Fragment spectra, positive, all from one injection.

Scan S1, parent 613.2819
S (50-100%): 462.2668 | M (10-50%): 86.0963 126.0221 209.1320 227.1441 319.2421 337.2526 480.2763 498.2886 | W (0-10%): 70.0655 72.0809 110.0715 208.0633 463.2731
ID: Fragments: 227.1441 C16H19O+, 208.0633 C7H14NO4S+, 126.0221 C2H8NO3S+, 86.0963 C5H12N+, 72.0809 C4H10N+, 70.0655 C4H8N+. Composition C26H49N2O10S2+; not identified further. Retention time: 3.6 min.

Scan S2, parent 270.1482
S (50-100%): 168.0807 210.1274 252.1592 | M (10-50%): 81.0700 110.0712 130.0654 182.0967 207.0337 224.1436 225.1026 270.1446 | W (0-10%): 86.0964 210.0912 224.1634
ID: Neutral losses: CH2O2 to 224.1436, C2H4O2 to 210.1274. Composition C17H20NO2+; not identified further. A better scan would help confirm this. Retention time: 3.7 min.

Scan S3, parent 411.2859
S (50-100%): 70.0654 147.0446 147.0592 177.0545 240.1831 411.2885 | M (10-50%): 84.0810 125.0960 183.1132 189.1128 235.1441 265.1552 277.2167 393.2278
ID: Ion formula probably C22H39N2O5+. A better scan would help confirm this. Retention time: 3.7 min.

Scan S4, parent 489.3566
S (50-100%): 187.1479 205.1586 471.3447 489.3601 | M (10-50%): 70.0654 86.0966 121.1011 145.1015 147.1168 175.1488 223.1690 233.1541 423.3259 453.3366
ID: Neutral losses: 2 H2O to 453.3366. Low-mass fragments fit 147.1168 C11H15+, 145.1015 C11H13+, 121.1011 C9H13+, 86.0966 C5H12N+, 70.0654 C4H8N+. Retention time: 3.7 min.

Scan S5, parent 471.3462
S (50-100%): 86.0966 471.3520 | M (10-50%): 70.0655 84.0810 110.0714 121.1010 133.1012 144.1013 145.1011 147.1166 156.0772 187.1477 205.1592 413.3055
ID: Low-mass fragments fit 145.1011 C11H13+, 110.0714 C5H8N3+, 86.0966 C5H12N+, 84.0810 C5H10N+, 70.0655 C4H8N+. Retention time: 3.7 min.

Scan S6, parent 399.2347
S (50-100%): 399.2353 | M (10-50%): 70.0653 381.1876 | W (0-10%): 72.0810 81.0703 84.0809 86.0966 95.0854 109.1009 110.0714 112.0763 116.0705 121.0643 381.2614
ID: Ion formula probably C17H31N6O5+. The call may need more than this one scan. Retention time: 3.7 min.

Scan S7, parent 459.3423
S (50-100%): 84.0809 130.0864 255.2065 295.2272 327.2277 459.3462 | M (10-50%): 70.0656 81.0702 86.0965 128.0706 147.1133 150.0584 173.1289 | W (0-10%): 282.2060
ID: Formula candidates: C24H47N2O6+, score 0.69. Assuming C24H47N2O6+: main product ions: 327.2277 C17H31N2O4+, 295.2272 C18H31O3+, 255.2065 C14H27N2O2+, 173.1289 C8H17N2O2+, 130.0864 C6H12NO2+, 84.0809 C5H10N+. Retention time: 3.7 min.

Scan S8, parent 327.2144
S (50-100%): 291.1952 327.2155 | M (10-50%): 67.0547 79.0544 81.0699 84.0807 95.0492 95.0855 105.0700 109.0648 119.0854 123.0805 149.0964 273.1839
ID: Neutral losses: 3 H2O to 273.1839. Low-mass fragments fit 123.0805 C8H11O+, 109.0648 C7H9O+, 95.0492 C6H7O+, 84.0807 C5H10N+, 81.0699 C6H9+. Retention time: 3.7 min.

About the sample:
Source: Mus musculus
Acquired on: Q Exactive
Preparation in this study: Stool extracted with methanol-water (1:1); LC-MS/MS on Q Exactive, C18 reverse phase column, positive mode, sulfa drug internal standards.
Sleep: ad libitum
Strain: C57BL/6N
Extract: methanol-water (1:1)
Time: necropsy
Treatment: BBS (control)
Method: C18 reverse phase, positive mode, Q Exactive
Latitude and longitude as deposited: 42.06 N, 87.67 W
Material: stool
Study: ONR Primary - Stool
Accession: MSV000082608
